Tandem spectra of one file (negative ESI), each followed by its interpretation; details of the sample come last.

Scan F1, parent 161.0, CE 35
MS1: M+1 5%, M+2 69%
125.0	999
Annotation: Best ion formula, uncertain: C6H3Cl2O-. This scan alone may not settle the call. tR 44.8 min.

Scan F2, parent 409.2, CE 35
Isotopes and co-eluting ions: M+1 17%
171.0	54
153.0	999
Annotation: Best ion formula, uncertain: C19H38O7P-. This scan alone may not settle the call. tR 44.4 min.

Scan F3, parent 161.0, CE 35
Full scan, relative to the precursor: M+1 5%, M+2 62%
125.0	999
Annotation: The ion is C6H3Cl2O-. This scan alone may not settle the call. tR 44.7 min.

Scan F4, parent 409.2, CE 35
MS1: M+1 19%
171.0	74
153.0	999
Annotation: Best ion formula, uncertain: C19H38O7P-. tR 44.7 min.

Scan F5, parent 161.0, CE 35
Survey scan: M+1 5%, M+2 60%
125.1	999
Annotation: Best ion formula, uncertain: C6H3Cl2O-. This scan alone may not settle the call. tR 44.4 min.

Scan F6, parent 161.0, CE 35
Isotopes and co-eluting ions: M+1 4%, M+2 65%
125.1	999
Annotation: Best ion formula, uncertain: C6H3Cl2O-. This scan alone may not settle the call. tR 44.6 min.

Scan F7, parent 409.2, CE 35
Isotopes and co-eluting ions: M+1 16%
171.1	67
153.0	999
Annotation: Best ion formula, uncertain: C19H38O7P-. This scan alone may not settle the call. tR 44.7 min.

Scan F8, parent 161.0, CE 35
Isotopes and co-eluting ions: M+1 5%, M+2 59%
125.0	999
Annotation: The ion is C6H3Cl2O-. This scan alone may not settle the call. tR 44.6 min.

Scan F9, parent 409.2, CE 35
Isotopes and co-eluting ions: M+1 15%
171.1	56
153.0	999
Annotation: The ion is C19H38O7P-. This scan alone may not settle the call. tR 44.8 min.

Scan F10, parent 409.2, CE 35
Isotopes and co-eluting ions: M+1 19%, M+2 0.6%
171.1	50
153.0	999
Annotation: Best ion formula, uncertain: C19H38O7P-. This scan alone may not settle the call. tR 44.6 min.

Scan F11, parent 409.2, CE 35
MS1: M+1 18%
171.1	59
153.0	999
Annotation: Best ion formula, uncertain: C19H38O7P-. This scan alone may not settle the call. tR 44.5 min.

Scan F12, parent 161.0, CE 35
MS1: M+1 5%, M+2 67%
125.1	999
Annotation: Best ion formula, uncertain: C6H3Cl2O-. This scan alone may not settle the call. tR 44.6 min.

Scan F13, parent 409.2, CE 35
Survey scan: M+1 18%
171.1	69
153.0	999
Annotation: Best ion formula, uncertain: C19H38O7P-. This scan alone may not settle the call. tR 44.3 min.

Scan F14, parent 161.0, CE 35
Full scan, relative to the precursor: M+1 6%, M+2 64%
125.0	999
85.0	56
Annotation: Best ion formula, uncertain: C6H3Cl2O-. Possibly formed in the source. tR 44.4 min.

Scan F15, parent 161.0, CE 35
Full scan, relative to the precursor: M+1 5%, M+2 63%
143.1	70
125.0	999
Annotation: Best ion formula, uncertain: C6H3Cl2O-. This scan alone may not settle the call. tR 44.8 min.

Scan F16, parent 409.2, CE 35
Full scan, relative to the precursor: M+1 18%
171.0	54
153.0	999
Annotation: The ion is C19H38O7P-. This scan alone may not settle the call. tR 44.7 min.

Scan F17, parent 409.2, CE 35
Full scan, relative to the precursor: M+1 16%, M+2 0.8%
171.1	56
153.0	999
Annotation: Best ion formula, uncertain: C19H38O7P-. This scan alone may not settle the call. tR 44.6 min.

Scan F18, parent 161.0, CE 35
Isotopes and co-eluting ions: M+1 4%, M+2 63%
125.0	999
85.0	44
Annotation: The ion is C6H3Cl2O-. This scan alone may not settle the call. tR 44.7 min.

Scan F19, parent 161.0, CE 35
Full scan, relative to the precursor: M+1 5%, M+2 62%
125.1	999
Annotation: Best ion formula, uncertain: C6H3Cl2O-. This scan alone may not settle the call. tR 44.5 min.

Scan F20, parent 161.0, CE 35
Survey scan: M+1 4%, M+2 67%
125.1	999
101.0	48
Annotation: The ion is C6H3Cl2O-. This scan alone may not settle the call. tR 44.3 min.

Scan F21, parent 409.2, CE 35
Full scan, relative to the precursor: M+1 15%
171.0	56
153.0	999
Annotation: Likely the lipid LPA 16:0 (C19H39O7P, [M-H]-). This scan alone may not settle the call. Confidence 0.76. tR 44.9 min.

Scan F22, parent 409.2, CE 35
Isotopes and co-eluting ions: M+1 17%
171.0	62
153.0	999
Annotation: Best ion formula, uncertain: C19H38O7P-. This scan alone may not settle the call. tR 44.3 min.

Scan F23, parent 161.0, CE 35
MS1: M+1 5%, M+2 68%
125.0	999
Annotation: Best ion formula, uncertain: C6H3Cl2O-. This scan alone may not settle the call. tR 44.5 min.

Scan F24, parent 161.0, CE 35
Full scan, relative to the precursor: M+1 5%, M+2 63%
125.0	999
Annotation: Best ion formula, uncertain: C6H3Cl2O-. This scan alone may not settle the call. tR 44.5 min.

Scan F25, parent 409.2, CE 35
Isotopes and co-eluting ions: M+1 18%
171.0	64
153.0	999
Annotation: Best ion formula, uncertain: C19H38O7P-. This scan alone may not settle the call. tR 44.6 min.

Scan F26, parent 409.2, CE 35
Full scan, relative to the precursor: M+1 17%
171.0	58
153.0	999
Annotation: Best ion formula, uncertain: C19H38O7P-. Confidence 0.75. tR 44.5 min.

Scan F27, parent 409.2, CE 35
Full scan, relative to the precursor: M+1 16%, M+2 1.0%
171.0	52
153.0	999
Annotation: Main product ions: 171.0 C11H7O2-, 153.0 C3H6O5P-. Tentatively the lipid LPA 16:0 (C19H39O7P, [M-H]-). Confidence 0.61. tR 44.6 min.

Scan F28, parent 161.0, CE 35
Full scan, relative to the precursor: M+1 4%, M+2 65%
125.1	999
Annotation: Best ion formula, uncertain: C6H3Cl2O-. Possibly formed in the source. tR 44.3 min.

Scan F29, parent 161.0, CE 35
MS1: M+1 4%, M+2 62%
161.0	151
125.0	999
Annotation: Best ion formula, uncertain: C6H3Cl2O-. This scan alone may not settle the call. tR 44.4 min.

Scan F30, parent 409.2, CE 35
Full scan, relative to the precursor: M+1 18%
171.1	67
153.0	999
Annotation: Best ion formula, uncertain: C19H38O7P-. This scan alone may not settle the call. tR 44.5 min.

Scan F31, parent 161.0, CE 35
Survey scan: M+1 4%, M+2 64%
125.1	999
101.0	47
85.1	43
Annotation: Best ion formula, uncertain: C6H3Cl2O-. This scan alone may not settle the call. tR 44.8 min.

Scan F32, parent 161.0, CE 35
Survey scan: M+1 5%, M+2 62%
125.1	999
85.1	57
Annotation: Best ion formula, uncertain: C6H3Cl2O-. This scan alone may not settle the call. tR 44.6 min.

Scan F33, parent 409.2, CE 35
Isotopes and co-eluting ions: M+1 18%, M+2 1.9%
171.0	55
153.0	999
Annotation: The ion is C19H38O7P-. This scan alone may not settle the call. tR 44.8 min.

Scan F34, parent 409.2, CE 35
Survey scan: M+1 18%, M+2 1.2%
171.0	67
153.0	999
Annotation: The ion is C19H38O7P-. This scan alone may not settle the call. tR 44.8 min.

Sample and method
Listed for the study as a whole: Jatropha curcas, blank sample
Acquired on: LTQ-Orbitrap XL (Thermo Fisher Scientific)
Sample metadata: isolate: KDRI2022_SE15_JC0001; dev stage: stage 1 (female flower-buds); organism: Jatropha curcas; tissue: fruit
Study: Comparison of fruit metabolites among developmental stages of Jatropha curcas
